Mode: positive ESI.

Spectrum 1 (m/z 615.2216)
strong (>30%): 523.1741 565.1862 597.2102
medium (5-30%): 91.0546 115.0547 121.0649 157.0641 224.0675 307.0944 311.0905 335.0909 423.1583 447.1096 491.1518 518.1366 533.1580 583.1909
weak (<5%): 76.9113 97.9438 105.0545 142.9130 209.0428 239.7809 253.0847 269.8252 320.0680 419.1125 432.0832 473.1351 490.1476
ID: [M+H]+ of C35H34O10; probably Neocalycopterone, COC1=C(OC)C2(OC)c3c(OC)c(OC)c4c(c3OC23OC(c2ccccc2)CC=C3C1=O)C(O)CC(c1ccccc1)O4 or a near isomer. (p = 0.76). Observed at 4.2 min.
Fragment ions: 91.0546 = C7H7+; 115.0547 = C9H7+; 121.0649 = C8H9O+; 157.0641 = C11H9O+; 224.0675 = C11H12O5+•; 253.0847 = C16H13O3+; 311.0905 = C18H15O5+; 335.0909 = C20H15O5+; 423.1583 = C28H23O4+; 447.1096 = C25H19O8+; 523.1741 = C32H27O7+ (C3H8O3 lost); 533.1580 = C33H25O7+ (C2H10O3 lost); 565.1862 = C34H29O8+ (CH6O2 lost); 597.2102 = C35H33O9+ (H2O lost)
Chance of each structure for C35H34O10 [M+H]+: COC1=C(OC)C2(OC)c3c(O)c(OC)c4c(c3OC23OC(c2ccccc2)CC=C3C1=O)C(OC)CC(c1ccccc1)O4 (0.16); Neocalycopterone, COC1=C(OC)C2(OC)c3c(OC)c(OC)c4c(c3OC23OC(c2ccccc2)CC=C3C1=O)C(O)CC(c1ccccc1)O4 (0.06); something else (0.78)

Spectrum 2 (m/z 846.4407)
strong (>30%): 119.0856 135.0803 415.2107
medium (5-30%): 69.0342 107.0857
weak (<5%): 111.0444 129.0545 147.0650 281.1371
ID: Low-mass fragments fit 119.0856 C9H11+, 107.0857 C8H11+. Observed at 3.8 min.

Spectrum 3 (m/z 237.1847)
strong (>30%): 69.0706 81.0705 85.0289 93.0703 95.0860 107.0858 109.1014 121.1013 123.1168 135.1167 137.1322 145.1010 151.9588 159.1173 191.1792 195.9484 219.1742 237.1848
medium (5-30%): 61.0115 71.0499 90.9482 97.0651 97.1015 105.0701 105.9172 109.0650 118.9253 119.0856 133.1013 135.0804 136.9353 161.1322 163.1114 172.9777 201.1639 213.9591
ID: Likely formula C15H24O2 ([M+H]+, ion C15H25O2+). (p = 0.82). Observed at 4.1 min.
Fragment ions: 69.0706 = C5H9+; 71.0499 = C4H7O+; 81.0705 = C6H9+; 85.0289 = C4H5O2+; 93.0703 = C7H9+; 95.0860 = C7H11+; 97.0651 = C6H9O+; 97.1015 = C7H13+; 105.0701 = C8H9+; 107.0858 = C8H11+; 109.0650 = C7H9O+; 109.1014 = C8H13+; 119.0856 = C9H11+; 121.1013 = C9H13+; 123.1168 = C9H15+; 133.1013 = C10H13+; 135.0804 = C9H11O+; 135.1167 = C10H15+; 137.1322 = C10H17+; 159.1173 = C12H15+ (C3H10O2 lost); 161.1322 = C12H17+ (C3H8O2 lost); 163.1114 = C11H15O+ (C4H10O lost); 191.1792 = C14H23+ (CH2O2 lost); 201.1639 = C15H21+ (2 H2O lost); 219.1742 = C15H23O+ (H2O lost); 237.1848 = precursor

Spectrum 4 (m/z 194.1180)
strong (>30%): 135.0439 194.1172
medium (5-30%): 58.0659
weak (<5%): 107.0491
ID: Likely formula C11H16NO2 ([M]+, ion C11H16NO2+). (p = 0.88). Observed at 4.0 min.
Fragment ions: 58.0659 = C3H8N+; 107.0491 = C7H7O+ (C4H9NO lost); 135.0439 = C8H7O2+ (C3H9N lost); 194.1172 = precursor
Chance of each structure for C11H16NO2 [M]+: (4-carboxyphenyl)methyl-trimethylazanium, C[N+](C)(C)Cc1ccc(C(=O)O)cc1 (0.57); (3-carboxyphenyl)methyl-trimethylazanium, C[N+](C)(C)Cc1cccc(C(=O)O)c1 (0.06); something else (0.37)

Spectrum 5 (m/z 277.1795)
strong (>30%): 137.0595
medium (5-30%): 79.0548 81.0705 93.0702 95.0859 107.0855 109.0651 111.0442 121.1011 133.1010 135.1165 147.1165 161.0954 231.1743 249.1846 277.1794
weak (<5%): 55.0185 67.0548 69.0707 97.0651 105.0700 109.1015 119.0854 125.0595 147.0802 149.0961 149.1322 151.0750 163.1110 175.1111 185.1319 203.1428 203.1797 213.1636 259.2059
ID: Ion formula C17H25O3+; adduct and structure open. This scan alone may not settle the call. (p = 0.95). Observed at 4.1 min.
Fragment ions: 69.0707 = C5H9+; 79.0548 = C6H7+; 81.0705 = C6H9+; 93.0702 = C7H9+; 95.0859 = C7H11+; 107.0855 = C8H11+; 109.0651 = C7H9O+; 111.0442 = C6H7O2+; 121.1011 = C9H13+; 133.1010 = C10H13+; 135.1165 = C10H15+; 137.0595 = C8H9O2+; 147.1165 = C11H15+; 161.0954 = C11H13O+; 175.1111 = C12H15O+; 203.1797 = C15H23+ (C2H2O3 lost); 231.1743 = C16H23O+ (CH2O2 lost); 249.1846 = C16H25O2+ (CO lost); 277.1794 = precursor

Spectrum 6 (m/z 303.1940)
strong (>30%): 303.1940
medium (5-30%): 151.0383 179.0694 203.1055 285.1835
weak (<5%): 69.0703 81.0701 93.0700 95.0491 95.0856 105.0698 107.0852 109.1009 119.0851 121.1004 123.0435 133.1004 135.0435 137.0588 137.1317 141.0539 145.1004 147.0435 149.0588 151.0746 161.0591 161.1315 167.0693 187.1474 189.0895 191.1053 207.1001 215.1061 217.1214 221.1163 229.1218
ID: Best ion formula, uncertain: C19H27O3+. (p = 0.78). Observed at 3.6 min.
Fragment ions: 69.0703 = C5H9+; 81.0701 = C6H9+; 93.0700 = C7H9+; 95.0856 = C7H11+; 105.0698 = C8H9+; 107.0852 = C8H11+; 109.1009 = C8H13+; 119.0851 = C9H11+; 121.1004 = C9H13+; 123.0435 = C7H7O2+; 133.1004 = C10H13+; 135.0435 = C8H7O2+; 137.1317 = C10H17+; 141.0539 = C7H9O3+; 145.1004 = C11H13+; 147.0435 = C9H7O2+; 149.0588 = C9H9O2+; 151.0383 = C8H7O3+; 151.0746 = C9H11O2+; 161.0591 = C10H9O2+; 179.0694 = C10H11O3+; 187.1474 = C14H19+; 215.1061 = C14H15O2+ (C5H12O lost); 217.1214 = C14H17O2+ (C5H10O lost); 221.1163 = C13H17O3+ (C6H10 lost); 229.1218 = C15H17O2+ (C4H10O lost); 285.1835 = C19H25O2+ (H2O lost); 303.1940 = precursor

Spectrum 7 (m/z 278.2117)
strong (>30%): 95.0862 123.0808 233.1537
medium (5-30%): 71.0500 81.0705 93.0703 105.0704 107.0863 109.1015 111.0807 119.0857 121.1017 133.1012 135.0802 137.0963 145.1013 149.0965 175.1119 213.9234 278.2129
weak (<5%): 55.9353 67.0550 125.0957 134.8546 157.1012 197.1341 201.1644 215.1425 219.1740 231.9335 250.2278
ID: Best ion formula, uncertain: C17H28NO2+. (p = 0.72). Observed at 3.6 min.
Fragment ions: 71.0500 = C4H7O+; 81.0705 = C6H9+; 93.0703 = C7H9+; 95.0862 = C7H11+; 105.0704 = C8H9+; 107.0863 = C8H11+; 109.1015 = C8H13+; 111.0807 = C7H11O+; 119.0857 = C9H11+; 121.1017 = C9H13+; 123.0808 = C8H11O+; 133.1012 = C10H13+; 135.0802 = C9H11O+; 137.0963 = C9H13O+; 145.1013 = C11H13+; 149.0965 = C10H13O+; 175.1119 = C12H15O+; 197.1341 = C15H17+ (C2H11NO2 lost); 201.1644 = C15H21+ (C2H7NO2 lost); 215.1425 = C15H19O+ (C2H9NO lost); 219.1740 = C15H23O+ (C2H5NO lost); 233.1537 = C15H21O2+ (C2H7N lost); 278.2129 = precursor

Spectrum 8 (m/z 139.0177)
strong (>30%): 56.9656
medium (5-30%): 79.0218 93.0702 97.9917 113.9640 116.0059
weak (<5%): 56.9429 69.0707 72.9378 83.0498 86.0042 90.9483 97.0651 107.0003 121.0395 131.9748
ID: Reads as calcium adduct ion (CaC4H7N2O+). This scan alone may not settle the call. (p = 0.90). Observed at 4.1 min.

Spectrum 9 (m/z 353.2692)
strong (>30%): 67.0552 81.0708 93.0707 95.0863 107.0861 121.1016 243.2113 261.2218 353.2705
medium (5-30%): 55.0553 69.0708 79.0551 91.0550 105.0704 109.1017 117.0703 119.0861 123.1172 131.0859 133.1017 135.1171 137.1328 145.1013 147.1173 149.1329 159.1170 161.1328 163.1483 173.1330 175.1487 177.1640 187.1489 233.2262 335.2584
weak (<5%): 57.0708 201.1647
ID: A weak lead: MG 18:3, C21H36O4, [M+H]+. (p = 0.51). Observed at 4.2 min.
Fragment ions: 55.0553 = C4H7+; 67.0552 = C5H7+; 69.0708 = C5H9+; 79.0551 = C6H7+; 81.0708 = C6H9+; 91.0550 = C7H7+; 93.0707 = C7H9+; 95.0863 = C7H11+; 105.0704 = C8H9+; 107.0861 = C8H11+; 109.1017 = C8H13+; 117.0703 = C9H9+; 119.0861 = C9H11+; 121.1016 = C9H13+; 123.1172 = C9H15+; 131.0859 = C10H11+; 133.1017 = C10H13+; 135.1171 = C10H15+; 137.1328 = C10H17+; 145.1013 = C11H13+; 147.1173 = C11H15+; 149.1329 = C11H17+; 159.1170 = C12H15+; 161.1328 = C12H17+; 163.1483 = C12H19+; 173.1330 = C13H17+; 175.1487 = C13H19+; 177.1640 = C13H21+; 187.1489 = C14H19+; 233.2262 = C17H29+; 243.2113 = C18H27+; 261.2218 = C18H29O+ (C3H8O3 lost); 335.2584 = C21H35O3+ (H2O lost); 353.2705 = precursor

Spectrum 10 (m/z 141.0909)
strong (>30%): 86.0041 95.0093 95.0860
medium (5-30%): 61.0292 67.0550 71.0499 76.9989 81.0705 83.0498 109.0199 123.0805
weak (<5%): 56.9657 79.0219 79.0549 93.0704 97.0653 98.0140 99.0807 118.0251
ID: Likely formula C8H12O2 ([M+H]+, ion C8H13O2+). (p = 0.81). Observed at 3.7 min.
Fragment ions: 61.0292 = C2H5O2+ (C6H8 lost); 67.0550 = C5H7+ (C3H6O2 lost); 71.0499 = C4H7O+ (C4H6O lost); 81.0705 = C6H9+ (C2H4O2 lost); 83.0498 = C5H7O+ (C3H6O lost); 93.0704 = C7H9+ (CH4O2 lost); 95.0860 = C7H11+ (CH2O2 lost); 123.0805 = C8H11O+ (H2O lost)

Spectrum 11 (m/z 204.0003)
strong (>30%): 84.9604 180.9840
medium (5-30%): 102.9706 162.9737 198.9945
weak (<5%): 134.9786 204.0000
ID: Reads as inorganic or metal-containing ion. (p = 0.80). Observed at 4.1 min.

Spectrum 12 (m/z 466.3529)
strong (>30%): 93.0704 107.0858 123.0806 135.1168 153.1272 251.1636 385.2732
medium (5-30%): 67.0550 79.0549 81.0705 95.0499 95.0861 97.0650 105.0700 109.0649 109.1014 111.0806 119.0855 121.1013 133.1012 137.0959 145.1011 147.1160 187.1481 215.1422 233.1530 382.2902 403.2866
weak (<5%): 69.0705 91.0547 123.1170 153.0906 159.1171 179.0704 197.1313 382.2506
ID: Likely formula C27H44O5 ([M+NH4]+, ion C27H48NO5+). (p = 0.83). Observed at 4.2 min.
Fragment ions: 67.0550 = C5H7+; 69.0705 = C5H9+; 79.0549 = C6H7+; 81.0705 = C6H9+; 93.0704 = C7H9+; 95.0499 = C6H7O+; 95.0861 = C7H11+; 97.0650 = C6H9O+; 105.0700 = C8H9+; 107.0858 = C8H11+; 109.0649 = C7H9O+; 109.1014 = C8H13+; 111.0806 = C7H11O+; 119.0855 = C9H11+; 121.1013 = C9H13+; 123.0806 = C8H11O+; 133.1012 = C10H13+; 135.1168 = C10H15+; 137.0959 = C9H13O+; 145.1011 = C11H13+; 147.1160 = C11H15+; 153.1272 = C10H17O+; 159.1171 = C12H15+; 179.0704 = C10H11O3+; 187.1481 = C14H19+; 215.1422 = C15H19O+; 233.1530 = C15H21O2+; 251.1636 = C15H23O3+; 385.2732 = C25H37O3+ (C2H11NO2 lost); 403.2866 = C25H39O4+ (C2H9NO lost)

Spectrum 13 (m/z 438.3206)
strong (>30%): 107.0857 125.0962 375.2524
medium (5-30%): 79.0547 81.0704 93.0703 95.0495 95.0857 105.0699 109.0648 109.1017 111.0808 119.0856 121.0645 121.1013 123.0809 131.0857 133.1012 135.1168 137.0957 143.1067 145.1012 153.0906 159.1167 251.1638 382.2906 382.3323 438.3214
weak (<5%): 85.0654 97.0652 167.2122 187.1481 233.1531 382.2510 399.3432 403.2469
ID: Best ion formula, uncertain: C25H44NO5+. (p = 0.61). Observed at 4.1 min.
Fragment ions: 79.0547 = C6H7+; 81.0704 = C6H9+; 85.0654 = C5H9O+; 93.0703 = C7H9+; 95.0495 = C6H7O+; 95.0857 = C7H11+; 97.0652 = C6H9O+; 105.0699 = C8H9+; 107.0857 = C8H11+; 109.0648 = C7H9O+; 109.1017 = C8H13+; 111.0808 = C7H11O+; 119.0856 = C9H11+; 121.0645 = C8H9O+; 121.1013 = C9H13+; 123.0809 = C8H11O+; 125.0962 = C8H13O+; 131.0857 = C10H11+; 133.1012 = C10H13+; 135.1168 = C10H15+; 137.0957 = C9H13O+; 143.1067 = C8H15O2+; 145.1012 = C11H13+; 153.0906 = C9H13O2+; 159.1167 = C12H15+; 251.1638 = C15H23O3+; 375.2524 = C23H35O4+ (C2H9NO lost); 382.3323 = C23H44NO3+ (C2O2 lost); 438.3214 = precursor

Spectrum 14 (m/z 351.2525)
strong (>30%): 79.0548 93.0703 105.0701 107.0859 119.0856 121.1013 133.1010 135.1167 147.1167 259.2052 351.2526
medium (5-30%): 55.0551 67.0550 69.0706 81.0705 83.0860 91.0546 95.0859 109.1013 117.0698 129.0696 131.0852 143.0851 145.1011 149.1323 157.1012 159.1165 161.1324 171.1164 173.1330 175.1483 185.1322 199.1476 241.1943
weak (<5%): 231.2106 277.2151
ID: Likely formula C21H34O4 ([M+H]+, ion C21H35O4+). (p = 0.93). Observed at 3.9 min.
Fragment ions: 55.0551 = C4H7+; 67.0550 = C5H7+; 69.0706 = C5H9+; 79.0548 = C6H7+; 81.0705 = C6H9+; 83.0860 = C6H11+; 91.0546 = C7H7+; 93.0703 = C7H9+; 95.0859 = C7H11+; 105.0701 = C8H9+; 107.0859 = C8H11+; 109.1013 = C8H13+; 117.0698 = C9H9+; 119.0856 = C9H11+; 121.1013 = C9H13+; 129.0696 = C10H9+; 131.0852 = C10H11+; 133.1010 = C10H13+; 135.1167 = C10H15+; 143.0851 = C11H11+; 145.1011 = C11H13+; 147.1167 = C11H15+; 149.1323 = C11H17+; 157.1012 = C12H13+; 159.1165 = C12H15+; 161.1324 = C12H17+; 171.1164 = C13H15+; 173.1330 = C13H17+; 175.1483 = C13H19+; 185.1322 = C14H17+; 231.2106 = C17H27+; 241.1943 = C18H25+; 259.2052 = C18H27O+ (C3H8O3 lost); 277.2151 = C18H29O2+ (C3H6O2 lost); 351.2526 = precursor

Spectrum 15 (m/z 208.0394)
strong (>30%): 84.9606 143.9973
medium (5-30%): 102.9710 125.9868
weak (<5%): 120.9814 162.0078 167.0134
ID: Reads as calcium adduct ion (CaC7H10N3O2+). (p = 0.80). Observed at 4.1 min.

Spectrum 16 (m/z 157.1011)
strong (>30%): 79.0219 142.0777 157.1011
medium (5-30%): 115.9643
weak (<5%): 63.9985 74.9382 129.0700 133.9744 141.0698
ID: Ion formula C12H13+; adduct and structure open. May be an in-source fragment. Much of the strong signal is not assigned to this ion. Observed at 3.8 min.

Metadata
Source: Globba schomburgkii
Acquired on: Q Exactive
Run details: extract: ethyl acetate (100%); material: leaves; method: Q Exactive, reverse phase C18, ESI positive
Title: sdiv ecometabolomics toydataset
